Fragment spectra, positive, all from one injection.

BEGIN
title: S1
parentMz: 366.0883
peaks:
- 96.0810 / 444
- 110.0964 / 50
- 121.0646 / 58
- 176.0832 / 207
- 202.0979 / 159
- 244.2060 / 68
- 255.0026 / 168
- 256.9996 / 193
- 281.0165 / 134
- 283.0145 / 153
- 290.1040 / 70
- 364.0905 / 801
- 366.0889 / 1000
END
By mass alone: 110.0964 C7H12N+, 96.0810 C6H10N+. No confident formula. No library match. Eluted at 6.1 min.

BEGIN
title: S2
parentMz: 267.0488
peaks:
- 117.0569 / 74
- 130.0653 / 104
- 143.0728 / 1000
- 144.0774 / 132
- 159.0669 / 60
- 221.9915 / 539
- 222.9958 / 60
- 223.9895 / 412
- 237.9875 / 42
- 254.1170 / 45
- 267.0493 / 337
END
Losses from the precursor: C2H7N to 221.9915. [M+H]+ of C12H15BrN2; a weak lead is 5-Bromo-DMT, CN(C)CCc1c[nH]c2ccc(Br)cc12 or something close to it. Likely class: Indoles and derivatives. Eluted at 6.1 min.
Structure candidates for C12H15BrN2 [M+H]+, most likely first: 5-Bromo-DMT, CN(C)CCc1c[nH]c2ccc(Br)cc12 (37%); 2-(6-bromo-1H-indol-3-yl)-N,N-dimethylethanamine, CN(C)CCc1c[nH]c2cc(Br)ccc12 (7%); 2-(4-bromo-1H-indol-3-yl)-N,N-dimethylethanamine, CN(C)CCc1c[nH]c2cccc(Br)c12 (3%); none of these (53%)

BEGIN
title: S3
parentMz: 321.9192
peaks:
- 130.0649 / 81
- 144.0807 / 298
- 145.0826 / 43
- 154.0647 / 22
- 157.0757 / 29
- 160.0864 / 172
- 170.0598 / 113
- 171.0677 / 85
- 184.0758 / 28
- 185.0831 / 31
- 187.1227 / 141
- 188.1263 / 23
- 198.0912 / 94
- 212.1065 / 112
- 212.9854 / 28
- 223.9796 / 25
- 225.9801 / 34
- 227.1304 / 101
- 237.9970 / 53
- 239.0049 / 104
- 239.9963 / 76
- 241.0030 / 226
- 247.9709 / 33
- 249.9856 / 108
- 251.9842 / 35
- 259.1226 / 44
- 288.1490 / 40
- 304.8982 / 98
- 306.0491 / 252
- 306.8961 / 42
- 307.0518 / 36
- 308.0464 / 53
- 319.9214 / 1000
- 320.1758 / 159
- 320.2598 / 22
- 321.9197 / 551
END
No confident formula. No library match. Eluted at 6.2 min.

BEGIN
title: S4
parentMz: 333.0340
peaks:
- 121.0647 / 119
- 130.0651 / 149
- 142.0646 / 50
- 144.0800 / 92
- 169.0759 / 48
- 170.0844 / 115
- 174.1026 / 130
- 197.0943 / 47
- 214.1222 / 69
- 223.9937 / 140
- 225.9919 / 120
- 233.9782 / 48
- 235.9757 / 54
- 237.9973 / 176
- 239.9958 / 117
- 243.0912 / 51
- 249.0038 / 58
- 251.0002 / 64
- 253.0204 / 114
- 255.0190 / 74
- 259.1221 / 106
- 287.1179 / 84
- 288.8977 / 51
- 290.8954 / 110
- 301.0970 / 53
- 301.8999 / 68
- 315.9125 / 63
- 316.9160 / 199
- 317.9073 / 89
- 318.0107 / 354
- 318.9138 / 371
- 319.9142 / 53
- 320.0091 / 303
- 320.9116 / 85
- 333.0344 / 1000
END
By mass alone: 130.0651 C9H8N+. Commonly read as 130.0651 (indole methylene), though other structures fit. No confident formula. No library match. Eluted at 6.2 min.

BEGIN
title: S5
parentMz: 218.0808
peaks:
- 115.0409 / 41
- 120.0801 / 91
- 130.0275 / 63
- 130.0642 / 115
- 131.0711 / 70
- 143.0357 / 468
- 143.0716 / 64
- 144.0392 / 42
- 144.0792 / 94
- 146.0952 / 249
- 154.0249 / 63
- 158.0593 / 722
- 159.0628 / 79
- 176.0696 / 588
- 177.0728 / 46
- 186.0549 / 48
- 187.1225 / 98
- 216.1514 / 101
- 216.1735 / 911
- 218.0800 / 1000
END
Losses from the precursor: C2H2O to 176.0696, C2H4O2 to 158.0593. Likely formula C12H11NO3 ([M+H]+, ion C12H12NO3+). Eluted at 6.0 min.
Structure candidates for C12H11NO3 [M+H]+, most likely first: methyl 4-methoxyquinoline-2-carboxylate, COC(=O)c1cc(OC)c2ccccc2n1 (31%); none of these (69%)

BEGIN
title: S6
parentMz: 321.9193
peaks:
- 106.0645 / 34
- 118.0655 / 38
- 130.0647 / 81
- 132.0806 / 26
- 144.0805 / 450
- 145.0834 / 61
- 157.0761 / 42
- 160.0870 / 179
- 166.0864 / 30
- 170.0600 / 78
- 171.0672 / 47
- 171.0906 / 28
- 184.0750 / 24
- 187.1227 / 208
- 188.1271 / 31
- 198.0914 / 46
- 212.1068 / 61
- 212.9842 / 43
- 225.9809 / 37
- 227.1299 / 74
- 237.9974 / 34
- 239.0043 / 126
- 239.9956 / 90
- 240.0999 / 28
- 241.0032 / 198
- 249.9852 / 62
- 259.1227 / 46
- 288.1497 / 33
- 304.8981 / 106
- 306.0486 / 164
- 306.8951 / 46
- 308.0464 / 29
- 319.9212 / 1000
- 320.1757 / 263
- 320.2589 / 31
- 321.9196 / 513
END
No confident formula. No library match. Eluted at 6.2 min.

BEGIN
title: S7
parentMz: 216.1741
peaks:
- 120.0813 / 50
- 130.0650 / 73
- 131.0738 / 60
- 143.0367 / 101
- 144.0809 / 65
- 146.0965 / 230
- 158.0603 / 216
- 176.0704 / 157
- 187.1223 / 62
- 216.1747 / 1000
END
Likely formula C15H21N ([M+H]+, ion C15H22N+). Eluted at 6.2 min.

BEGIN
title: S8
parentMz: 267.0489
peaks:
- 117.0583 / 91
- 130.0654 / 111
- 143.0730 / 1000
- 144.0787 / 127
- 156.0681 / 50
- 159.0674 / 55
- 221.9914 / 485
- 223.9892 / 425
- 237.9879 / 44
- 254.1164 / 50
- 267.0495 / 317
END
Losses from the precursor: C2H7N to 221.9914. [M+H]+ of C12H15BrN2; a weak lead is 5-Bromo-DMT, CN(C)CCc1c[nH]c2ccc(Br)cc12 or something close to it. Likely class: Indoles and derivatives. Eluted at 6.2 min.
Structure candidates for C12H15BrN2 [M+H]+, most likely first: 5-Bromo-DMT, CN(C)CCc1c[nH]c2ccc(Br)cc12 (37%); 2-(6-bromo-1H-indol-3-yl)-N,N-dimethylethanamine, CN(C)CCc1c[nH]c2cc(Br)ccc12 (7%); 2-(4-bromo-1H-indol-3-yl)-N,N-dimethylethanamine, CN(C)CCc1c[nH]c2cccc(Br)c12 (3%); none of these (53%)

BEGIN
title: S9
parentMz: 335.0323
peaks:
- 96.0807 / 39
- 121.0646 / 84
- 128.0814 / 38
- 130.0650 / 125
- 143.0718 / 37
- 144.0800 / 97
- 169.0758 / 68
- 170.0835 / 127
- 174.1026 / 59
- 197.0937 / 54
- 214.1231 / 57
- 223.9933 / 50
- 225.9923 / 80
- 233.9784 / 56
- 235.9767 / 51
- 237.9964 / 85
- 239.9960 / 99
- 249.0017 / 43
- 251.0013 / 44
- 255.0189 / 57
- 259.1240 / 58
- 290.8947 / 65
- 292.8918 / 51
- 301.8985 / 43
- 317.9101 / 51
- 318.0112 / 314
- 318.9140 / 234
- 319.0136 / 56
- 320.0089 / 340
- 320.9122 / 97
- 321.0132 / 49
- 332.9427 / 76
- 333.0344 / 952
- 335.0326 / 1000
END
Reads as metal adduct ion. Eluted at 6.2 min.

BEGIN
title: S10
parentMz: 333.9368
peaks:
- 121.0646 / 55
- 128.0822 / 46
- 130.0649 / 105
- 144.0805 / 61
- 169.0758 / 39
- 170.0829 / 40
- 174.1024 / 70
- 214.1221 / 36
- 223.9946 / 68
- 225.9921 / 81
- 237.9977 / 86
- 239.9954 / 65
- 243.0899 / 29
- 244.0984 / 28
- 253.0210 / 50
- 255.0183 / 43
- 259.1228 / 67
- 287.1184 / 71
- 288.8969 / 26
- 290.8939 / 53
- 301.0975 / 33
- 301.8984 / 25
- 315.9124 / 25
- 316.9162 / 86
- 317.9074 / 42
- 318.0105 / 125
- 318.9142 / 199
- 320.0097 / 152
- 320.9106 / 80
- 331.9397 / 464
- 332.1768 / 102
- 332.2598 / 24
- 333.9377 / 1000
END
By mass alone: 130.0649 C9H8N+. Commonly read as 130.0649 (indole methylene), though other structures fit. No confident formula. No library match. Eluted at 6.2 min.

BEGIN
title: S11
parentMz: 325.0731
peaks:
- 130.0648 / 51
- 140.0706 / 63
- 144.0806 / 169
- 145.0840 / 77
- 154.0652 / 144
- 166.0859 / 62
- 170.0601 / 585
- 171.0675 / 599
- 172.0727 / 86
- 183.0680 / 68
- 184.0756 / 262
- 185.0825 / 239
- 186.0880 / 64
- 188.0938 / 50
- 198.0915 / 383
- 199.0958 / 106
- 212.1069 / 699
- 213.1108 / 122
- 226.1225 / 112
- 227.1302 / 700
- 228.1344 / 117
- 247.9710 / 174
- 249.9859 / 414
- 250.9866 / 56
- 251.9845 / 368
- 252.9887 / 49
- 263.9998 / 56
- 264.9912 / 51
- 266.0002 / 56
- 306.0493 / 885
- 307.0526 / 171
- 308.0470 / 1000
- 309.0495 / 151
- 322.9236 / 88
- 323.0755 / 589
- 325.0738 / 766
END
Losses from the precursor: NH3 to 308.0470. By mass alone: 144.0806 C10H10N+, 130.0648 C9H8N+. No confident formula. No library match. Eluted at 6.2 min.

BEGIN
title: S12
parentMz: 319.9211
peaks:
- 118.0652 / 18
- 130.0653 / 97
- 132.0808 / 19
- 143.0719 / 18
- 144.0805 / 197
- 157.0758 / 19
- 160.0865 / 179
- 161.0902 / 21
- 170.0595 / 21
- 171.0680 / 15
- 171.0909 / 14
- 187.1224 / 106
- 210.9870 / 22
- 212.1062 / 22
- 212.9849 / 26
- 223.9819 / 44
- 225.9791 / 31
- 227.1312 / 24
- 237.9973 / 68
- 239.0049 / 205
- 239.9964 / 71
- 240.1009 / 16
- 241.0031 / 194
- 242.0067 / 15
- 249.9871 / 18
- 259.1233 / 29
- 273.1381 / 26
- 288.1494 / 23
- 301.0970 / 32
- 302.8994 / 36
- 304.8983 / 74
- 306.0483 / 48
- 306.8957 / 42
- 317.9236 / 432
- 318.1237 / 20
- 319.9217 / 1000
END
No confident formula. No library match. Eluted at 6.2 min.

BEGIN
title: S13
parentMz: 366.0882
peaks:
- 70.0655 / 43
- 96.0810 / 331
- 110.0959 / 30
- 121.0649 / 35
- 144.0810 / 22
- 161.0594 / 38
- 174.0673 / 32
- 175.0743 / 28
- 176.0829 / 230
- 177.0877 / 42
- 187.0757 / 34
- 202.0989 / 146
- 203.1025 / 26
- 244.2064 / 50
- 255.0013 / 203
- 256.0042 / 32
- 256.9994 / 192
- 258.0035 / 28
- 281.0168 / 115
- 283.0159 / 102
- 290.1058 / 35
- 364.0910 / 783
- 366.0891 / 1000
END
By mass alone: 96.0810 C6H10N+, 70.0655 C4H8N+. No confident formula. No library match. Eluted at 6.2 min.

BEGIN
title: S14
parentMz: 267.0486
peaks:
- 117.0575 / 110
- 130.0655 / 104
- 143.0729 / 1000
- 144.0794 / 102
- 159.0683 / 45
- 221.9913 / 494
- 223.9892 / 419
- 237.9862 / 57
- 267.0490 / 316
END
Losses from the precursor: C2H7N to 221.9913. [M+H]+ of C12H15BrN2; a weak lead is 5-Bromo-DMT, CN(C)CCc1c[nH]c2ccc(Br)cc12 or something close to it. Likely class: Indoles and derivatives. Eluted at 6.2 min.
Structure candidates for C12H15BrN2 [M+H]+, most likely first: 5-Bromo-DMT, CN(C)CCc1c[nH]c2ccc(Br)cc12 (37%); 2-(6-bromo-1H-indol-3-yl)-N,N-dimethylethanamine, CN(C)CCc1c[nH]c2cc(Br)ccc12 (7%); 2-(4-bromo-1H-indol-3-yl)-N,N-dimethylethanamine, CN(C)CCc1c[nH]c2cccc(Br)c12 (3%); none of these (53%)

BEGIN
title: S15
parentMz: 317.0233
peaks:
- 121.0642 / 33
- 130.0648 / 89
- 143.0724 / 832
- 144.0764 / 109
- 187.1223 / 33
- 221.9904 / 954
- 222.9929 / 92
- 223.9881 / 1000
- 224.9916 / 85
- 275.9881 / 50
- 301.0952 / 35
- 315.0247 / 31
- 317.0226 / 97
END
Ranked ion formulas (unconfirmed): C11H13N2O5S2+ 0.12. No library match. Eluted at 6.0 min.

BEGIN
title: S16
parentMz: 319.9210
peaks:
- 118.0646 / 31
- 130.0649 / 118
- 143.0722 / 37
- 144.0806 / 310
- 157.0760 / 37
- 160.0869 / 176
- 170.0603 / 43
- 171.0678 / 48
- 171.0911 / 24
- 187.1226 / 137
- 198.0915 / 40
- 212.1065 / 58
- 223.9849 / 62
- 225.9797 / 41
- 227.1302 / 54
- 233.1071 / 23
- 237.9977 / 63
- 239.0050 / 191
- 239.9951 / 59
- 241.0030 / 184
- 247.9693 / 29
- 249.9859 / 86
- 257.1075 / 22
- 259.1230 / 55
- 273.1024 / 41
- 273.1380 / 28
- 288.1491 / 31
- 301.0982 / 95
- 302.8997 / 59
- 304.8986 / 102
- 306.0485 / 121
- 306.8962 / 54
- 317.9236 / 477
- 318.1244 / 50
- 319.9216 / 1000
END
By mass alone: 118.0646 C8H8N+. No confident formula. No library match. Eluted at 6.1 min.

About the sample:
Source: Smenospongia (sponge)
Material: frozen sponge tissue
Extract: dichloromethane-methanol (1:1)
Method: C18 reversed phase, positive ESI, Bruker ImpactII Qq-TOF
Setting: Florida Keys
Data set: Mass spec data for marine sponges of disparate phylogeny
